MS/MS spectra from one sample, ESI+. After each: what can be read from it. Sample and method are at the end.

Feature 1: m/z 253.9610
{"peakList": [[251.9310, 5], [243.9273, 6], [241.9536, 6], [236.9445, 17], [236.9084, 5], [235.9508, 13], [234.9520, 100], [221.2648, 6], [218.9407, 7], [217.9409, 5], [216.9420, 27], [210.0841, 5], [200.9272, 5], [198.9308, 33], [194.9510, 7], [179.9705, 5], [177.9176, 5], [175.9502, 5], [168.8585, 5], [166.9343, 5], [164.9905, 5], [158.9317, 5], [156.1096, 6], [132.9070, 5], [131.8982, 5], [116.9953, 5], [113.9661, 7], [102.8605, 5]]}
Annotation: Reads as inorganic or metal-containing ion. (p = 0.65). It comes off at 2.5 min.

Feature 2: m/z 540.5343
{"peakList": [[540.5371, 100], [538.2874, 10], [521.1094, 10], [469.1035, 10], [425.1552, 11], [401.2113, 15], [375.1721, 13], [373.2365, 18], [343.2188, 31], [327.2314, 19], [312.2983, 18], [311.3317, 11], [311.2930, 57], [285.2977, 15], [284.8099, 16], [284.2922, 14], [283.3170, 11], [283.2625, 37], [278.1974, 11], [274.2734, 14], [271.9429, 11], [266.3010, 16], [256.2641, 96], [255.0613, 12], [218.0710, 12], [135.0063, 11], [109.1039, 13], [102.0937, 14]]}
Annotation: Tentative composition C34H70NO3+. It comes off at 9.7 min.

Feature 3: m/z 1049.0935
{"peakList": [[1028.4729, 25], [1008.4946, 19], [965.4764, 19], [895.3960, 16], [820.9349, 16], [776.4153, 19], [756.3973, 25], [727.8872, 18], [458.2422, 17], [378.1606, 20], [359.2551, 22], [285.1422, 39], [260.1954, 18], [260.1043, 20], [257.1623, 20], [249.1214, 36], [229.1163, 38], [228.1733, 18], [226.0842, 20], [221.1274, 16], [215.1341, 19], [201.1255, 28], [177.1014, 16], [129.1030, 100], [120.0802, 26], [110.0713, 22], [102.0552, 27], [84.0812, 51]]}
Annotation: Fragments with one fitting formula: 129.1030 C6H13N2O+, 110.0713 C5H8N3+, 102.0552 C4H8NO2+, 84.0812 C5H10N+. Often a marker: 110.0713 (histidine immonium), 84.0812 (lysine or pipecolate immonium); isomers are possible. It comes off at 5.4 min.

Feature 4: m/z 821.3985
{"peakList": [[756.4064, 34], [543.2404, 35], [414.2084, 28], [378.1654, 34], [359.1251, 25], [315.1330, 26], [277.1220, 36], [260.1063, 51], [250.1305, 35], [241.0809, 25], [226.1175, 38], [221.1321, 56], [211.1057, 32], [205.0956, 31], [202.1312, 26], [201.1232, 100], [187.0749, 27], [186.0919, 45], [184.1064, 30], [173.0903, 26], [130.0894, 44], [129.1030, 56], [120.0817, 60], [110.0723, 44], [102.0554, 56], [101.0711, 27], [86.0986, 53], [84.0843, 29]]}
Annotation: Fragments with one fitting formula: 129.1030 C6H13N2O+, 120.0817 C8H10N+, 102.0554 C4H8NO2+, 101.0711 C4H9N2O+. Often a marker: 120.0817 (phenylalanine immonium); isomers are possible. It comes off at 5.2 min.

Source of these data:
Instrument: maXis
Study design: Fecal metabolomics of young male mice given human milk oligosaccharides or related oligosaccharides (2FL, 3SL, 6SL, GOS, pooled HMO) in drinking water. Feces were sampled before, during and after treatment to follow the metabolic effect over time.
Run type: blank
Method: C18 reverse phase, positive ESI LC-MS/MS
Keywords: Metabolomics
Accession: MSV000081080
